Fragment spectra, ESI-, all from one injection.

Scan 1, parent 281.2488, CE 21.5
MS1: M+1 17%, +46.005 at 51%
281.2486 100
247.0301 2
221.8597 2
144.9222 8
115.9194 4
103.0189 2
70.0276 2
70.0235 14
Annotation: The ion is C18H33O2-. It comes off at 430 s.

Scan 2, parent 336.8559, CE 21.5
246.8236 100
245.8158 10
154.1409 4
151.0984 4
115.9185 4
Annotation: Reads as inorganic or metal-containing ion. A better scan would help confirm this. It comes off at 430 s.

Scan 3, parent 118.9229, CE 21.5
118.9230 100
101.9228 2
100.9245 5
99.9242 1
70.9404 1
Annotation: Reads as inorganic or metal-containing ion. It comes off at 430 s.

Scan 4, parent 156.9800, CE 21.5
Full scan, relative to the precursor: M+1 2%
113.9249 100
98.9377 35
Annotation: Reads as inorganic or metal-containing ion. It comes off at 430 s.

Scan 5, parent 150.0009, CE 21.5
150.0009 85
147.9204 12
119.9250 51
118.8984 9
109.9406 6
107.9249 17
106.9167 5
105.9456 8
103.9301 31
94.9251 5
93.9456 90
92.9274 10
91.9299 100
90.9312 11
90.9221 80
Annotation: Reads as inorganic or metal-containing ion. The spectrum may be mixed. It comes off at 431 s.

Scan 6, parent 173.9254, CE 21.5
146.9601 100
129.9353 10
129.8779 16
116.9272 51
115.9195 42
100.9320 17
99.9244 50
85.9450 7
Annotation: Reads as inorganic or metal-containing ion. It comes off at 431 s.

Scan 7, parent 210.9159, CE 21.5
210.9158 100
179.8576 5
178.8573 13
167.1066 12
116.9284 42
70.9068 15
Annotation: Reads as inorganic or metal-containing ion. It comes off at 431 s.

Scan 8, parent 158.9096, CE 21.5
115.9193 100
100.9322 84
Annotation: Reads as inorganic or metal-containing ion. The spectrum may be mixed. It comes off at 431 s.

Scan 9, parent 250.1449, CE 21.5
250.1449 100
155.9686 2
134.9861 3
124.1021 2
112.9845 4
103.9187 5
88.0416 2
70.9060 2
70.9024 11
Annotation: Reads as inorganic or metal-containing ion. A better scan would help confirm this. It comes off at 431 s.

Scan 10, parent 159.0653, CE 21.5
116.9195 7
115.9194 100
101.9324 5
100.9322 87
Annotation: Reads as inorganic or metal-containing ion. The spectrum may be mixed. It comes off at 431 s.

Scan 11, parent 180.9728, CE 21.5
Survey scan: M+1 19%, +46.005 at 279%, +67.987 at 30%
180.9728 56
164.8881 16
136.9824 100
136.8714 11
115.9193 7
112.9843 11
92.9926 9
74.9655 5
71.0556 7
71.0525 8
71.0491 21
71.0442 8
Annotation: Reads as inorganic or metal-containing ion. It comes off at 432 s.

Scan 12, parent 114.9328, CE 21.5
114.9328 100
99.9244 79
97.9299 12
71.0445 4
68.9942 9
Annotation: Reads as inorganic or metal-containing ion. A better scan would help confirm this. It comes off at 432 s.

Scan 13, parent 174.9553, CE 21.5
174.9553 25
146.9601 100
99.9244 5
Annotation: Reads as inorganic or metal-containing ion. It comes off at 432 s.

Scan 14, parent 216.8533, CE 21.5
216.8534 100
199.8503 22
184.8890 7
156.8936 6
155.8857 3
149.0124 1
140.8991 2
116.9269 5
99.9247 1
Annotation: Reads as inorganic or metal-containing ion. It comes off at 432 s.

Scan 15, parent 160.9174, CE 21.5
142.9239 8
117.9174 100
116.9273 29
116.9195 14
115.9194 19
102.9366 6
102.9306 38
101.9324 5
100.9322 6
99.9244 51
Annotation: Reads as inorganic or metal-containing ion. The spectrum may be mixed. It comes off at 433 s.

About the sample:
Organism: Solanum lycopersicum
MS platform: Thermo Q Exactive Plus Orbitrap
Treatment: control (no waterlogging)
Strain: Moneymaker
Material: roots
Method: C30 reversed phase, negative mode
Extract: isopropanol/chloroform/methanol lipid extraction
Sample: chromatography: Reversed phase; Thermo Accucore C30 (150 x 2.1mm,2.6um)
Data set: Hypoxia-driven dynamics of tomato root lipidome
